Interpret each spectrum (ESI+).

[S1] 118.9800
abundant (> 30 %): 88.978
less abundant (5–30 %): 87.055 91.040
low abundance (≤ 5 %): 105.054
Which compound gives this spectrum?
Likely inorganic or metal-containing ion. This scan alone may not settle the call. Confidence 0.78. RT = 11.9 min

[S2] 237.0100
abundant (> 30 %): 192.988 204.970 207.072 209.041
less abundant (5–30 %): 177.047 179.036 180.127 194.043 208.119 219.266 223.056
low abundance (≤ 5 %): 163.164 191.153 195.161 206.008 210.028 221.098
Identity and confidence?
Likely inorganic or metal-containing ion. This scan alone may not settle the call. Confidence 0.66. RT = 11.9 min

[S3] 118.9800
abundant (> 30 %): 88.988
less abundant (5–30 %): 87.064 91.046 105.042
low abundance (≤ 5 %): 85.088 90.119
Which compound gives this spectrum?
Likely inorganic or metal-containing ion. This scan alone may not settle the call. Confidence 0.77. RT = 11.9 min

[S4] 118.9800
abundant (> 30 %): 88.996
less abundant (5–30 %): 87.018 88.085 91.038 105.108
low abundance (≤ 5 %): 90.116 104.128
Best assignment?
Likely inorganic or metal-containing ion. This scan alone may not settle the call. Confidence 0.78. RT = 11.9 min

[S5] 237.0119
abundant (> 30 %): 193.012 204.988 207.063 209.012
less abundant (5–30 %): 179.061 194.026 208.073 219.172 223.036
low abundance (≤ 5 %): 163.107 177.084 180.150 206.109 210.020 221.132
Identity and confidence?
Likely inorganic or metal-containing ion. This scan alone may not settle the call. Confidence 0.78. RT = 11.9 min

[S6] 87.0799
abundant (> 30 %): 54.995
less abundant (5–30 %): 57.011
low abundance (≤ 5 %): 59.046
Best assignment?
Best ion formula, uncertain: C5H11O+. This scan alone may not settle the call. Much of the strong signal is not assigned to this ion. RT = 12.0 min

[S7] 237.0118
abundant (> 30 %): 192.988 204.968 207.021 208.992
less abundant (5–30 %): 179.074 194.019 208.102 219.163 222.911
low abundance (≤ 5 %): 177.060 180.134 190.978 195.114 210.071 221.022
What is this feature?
Likely inorganic or metal-containing ion. This scan alone may not settle the call. Confidence 0.71. RT = 12.0 min

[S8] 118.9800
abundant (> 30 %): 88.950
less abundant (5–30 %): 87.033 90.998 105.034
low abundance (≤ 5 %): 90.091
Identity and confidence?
Likely inorganic or metal-containing ion. This scan alone may not settle the call. Confidence 0.78. RT = 12.0 min

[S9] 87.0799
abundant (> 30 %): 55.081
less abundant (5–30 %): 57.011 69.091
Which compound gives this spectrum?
Best ion formula, uncertain: C5H11O+. This scan alone may not settle the call. Much of the strong signal is not assigned to this ion. RT = 12.0 min

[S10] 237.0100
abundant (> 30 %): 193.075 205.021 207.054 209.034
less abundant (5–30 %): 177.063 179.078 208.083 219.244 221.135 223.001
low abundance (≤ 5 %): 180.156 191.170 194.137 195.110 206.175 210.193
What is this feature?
Likely inorganic or metal-containing ion. This scan alone may not settle the call. Confidence 0.60. RT = 12.0 min

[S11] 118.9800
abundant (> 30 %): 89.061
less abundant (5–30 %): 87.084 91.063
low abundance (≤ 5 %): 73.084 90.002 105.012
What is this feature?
Likely inorganic or metal-containing ion. This scan alone may not settle the call. Confidence 0.78. RT = 12.0 min

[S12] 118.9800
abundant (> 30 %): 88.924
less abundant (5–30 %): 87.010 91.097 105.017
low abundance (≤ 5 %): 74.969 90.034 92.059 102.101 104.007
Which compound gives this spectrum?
Likely inorganic or metal-containing ion. This scan alone may not settle the call. Confidence 0.78. RT = 12.0 min

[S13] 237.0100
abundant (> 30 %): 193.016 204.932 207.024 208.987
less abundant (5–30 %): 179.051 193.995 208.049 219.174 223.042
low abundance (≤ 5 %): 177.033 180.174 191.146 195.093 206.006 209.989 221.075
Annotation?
Likely inorganic or metal-containing ion. This scan alone may not settle the call. Confidence 0.73. RT = 12.0 min

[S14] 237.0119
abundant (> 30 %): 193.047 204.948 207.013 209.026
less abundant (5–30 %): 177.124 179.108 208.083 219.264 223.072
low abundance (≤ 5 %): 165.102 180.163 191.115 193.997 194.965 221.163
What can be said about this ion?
Likely inorganic or metal-containing ion. This scan alone may not settle the call. Confidence 0.68. RT = 12.0 min

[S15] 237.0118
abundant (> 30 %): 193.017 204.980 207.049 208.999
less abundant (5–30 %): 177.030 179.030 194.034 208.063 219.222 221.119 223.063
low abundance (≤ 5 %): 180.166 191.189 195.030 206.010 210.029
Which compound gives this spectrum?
Likely inorganic or metal-containing ion. This scan alone may not settle the call. Confidence 0.78. RT = 12.0 min

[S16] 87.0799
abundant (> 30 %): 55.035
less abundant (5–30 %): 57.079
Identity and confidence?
Best ion formula, uncertain: C5H11O+. This scan alone may not settle the call. Much of the strong signal is not assigned to this ion. RT = 12.0 min

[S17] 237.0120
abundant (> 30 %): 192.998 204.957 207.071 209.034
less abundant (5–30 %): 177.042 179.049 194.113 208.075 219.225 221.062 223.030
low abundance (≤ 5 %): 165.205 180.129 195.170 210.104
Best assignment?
Likely inorganic or metal-containing ion. This scan alone may not settle the call. Confidence 0.70. RT = 12.0 min

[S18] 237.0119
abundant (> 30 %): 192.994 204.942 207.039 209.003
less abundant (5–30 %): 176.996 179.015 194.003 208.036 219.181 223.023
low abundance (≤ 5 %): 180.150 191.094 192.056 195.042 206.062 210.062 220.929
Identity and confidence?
Likely inorganic or metal-containing ion. This scan alone may not settle the call. Confidence 0.78. RT = 12.1 min

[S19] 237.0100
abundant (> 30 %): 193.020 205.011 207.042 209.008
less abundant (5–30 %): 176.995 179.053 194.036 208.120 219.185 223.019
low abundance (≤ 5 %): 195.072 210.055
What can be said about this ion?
Likely inorganic or metal-containing ion. This scan alone may not settle the call. Confidence 0.74. RT = 12.1 min

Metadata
Organism: Homo sapiens
Mass spectrometer: LTQ Orbitrap Velos (Thermo Scientific)
This injection: material: maternal plasma
Project: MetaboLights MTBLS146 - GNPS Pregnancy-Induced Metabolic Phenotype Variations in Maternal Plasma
